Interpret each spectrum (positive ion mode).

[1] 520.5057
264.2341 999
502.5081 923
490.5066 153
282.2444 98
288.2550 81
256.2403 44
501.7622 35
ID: The ion is C34H66NO2+. A better scan would help confirm this. It comes off at 38.8 min.

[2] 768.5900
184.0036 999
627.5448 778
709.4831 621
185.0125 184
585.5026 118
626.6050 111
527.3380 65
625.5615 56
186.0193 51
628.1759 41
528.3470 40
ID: Best ion formula, uncertain: C44H83NO7P+. It comes off at 40.8 min.

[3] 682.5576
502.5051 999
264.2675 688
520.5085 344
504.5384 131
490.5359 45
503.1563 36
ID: Likely inorganic or metal-containing ion. It comes off at 38.4 min.

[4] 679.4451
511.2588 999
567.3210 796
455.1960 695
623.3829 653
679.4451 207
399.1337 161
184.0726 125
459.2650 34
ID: Likely formula C42H63O5P ([M+H]+, ion C42H64O5P+). It comes off at 41.0 min.
Peaks: 679.4451 C42H64O5P+ precursor; 623.3829 C38H56O5P+ (C4H8 lost); 567.3210 C34H48O5P+; 511.2588 C30H40O5P+; 455.1960 C26H32O5P+; 399.1337 C22H24O5P+

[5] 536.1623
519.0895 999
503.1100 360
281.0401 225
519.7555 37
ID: Likely siloxane background ion. A better scan would help confirm this. It comes off at 41.0 min.

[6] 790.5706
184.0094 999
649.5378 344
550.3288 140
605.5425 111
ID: Best ion formula, uncertain: C46H81NO7P+. A better scan would help confirm this. Some main peaks are unassigned, so the spectrum may be mixed. It comes off at 40.1 min.

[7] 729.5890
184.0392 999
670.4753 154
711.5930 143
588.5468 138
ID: Likely formula C41H81N2O6P ([M+H]+, ion C41H82N2O6P+). A better scan would help confirm this. It comes off at 38.1 min.
Peaks: 588.5468 C35H75NO3P+; 184.0392 C11H6NO2+

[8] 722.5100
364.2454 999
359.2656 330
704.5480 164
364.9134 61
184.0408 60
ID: Best ion formula, uncertain: C41H73NO7P+. A better scan would help confirm this. It comes off at 39.8 min.

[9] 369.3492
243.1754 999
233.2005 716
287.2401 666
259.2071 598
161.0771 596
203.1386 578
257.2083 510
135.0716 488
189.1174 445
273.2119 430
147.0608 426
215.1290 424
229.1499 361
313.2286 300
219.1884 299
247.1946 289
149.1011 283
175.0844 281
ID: The ion is C27H45+. A better scan would help confirm this. Some main peaks are unassigned, so the spectrum may be mixed. It comes off at 41.1 min.

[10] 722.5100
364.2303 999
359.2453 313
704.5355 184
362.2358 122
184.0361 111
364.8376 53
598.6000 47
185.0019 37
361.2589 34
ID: The ion is C41H73NO7P+. A better scan would help confirm this. It comes off at 38.8 min.
Peaks: 359.2453 C22H33NO3+•; 184.0361 C4H11NO5P+

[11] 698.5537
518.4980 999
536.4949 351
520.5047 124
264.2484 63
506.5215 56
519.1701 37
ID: The ion is C40H76NO8+. A better scan would help confirm this. It comes off at 37.4 min.

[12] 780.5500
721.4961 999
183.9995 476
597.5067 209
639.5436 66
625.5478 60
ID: Best ion formula, uncertain: C44H79NO8P+. Some main peaks are unassigned, so the spectrum may be mixed. It comes off at 37.6 min.

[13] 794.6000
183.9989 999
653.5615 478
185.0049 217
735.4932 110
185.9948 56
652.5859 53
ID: Best ion formula, uncertain: C46H85NO7P+. A better scan would help confirm this. It comes off at 40.4 min.
Peaks: 653.5615 C40H78O4P+; 185.9948 C6H5NO4P+; 183.9989 C3H7NO6P+

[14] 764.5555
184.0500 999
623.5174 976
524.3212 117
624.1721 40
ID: Best ion formula, uncertain: C44H79NO7P+. A better scan would help confirm this. It comes off at 38.0 min.

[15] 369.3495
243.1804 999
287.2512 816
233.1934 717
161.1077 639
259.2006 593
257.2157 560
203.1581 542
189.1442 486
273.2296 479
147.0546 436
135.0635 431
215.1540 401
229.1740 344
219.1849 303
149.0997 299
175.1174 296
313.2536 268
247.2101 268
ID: Best ion formula, uncertain: C27H45+. A better scan would help confirm this. Some main peaks are unassigned, so the spectrum may be mixed. It comes off at 40.0 min.

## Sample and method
Organism or sample type: Homo sapiens
MS platform: LTQ Orbitrap Velos
Preparation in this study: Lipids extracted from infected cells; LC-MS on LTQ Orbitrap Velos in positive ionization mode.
Run details: strain: 2B4; method: lipidomics, positive ionization, LTQ Orbitrap Velos; dose: MOI 5; treatment: icSARS-CoV delta ORF6 mutant infection; time: 72 h post-infection; material: cells
Dataset: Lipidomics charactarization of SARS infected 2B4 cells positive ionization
Tags: proteomics
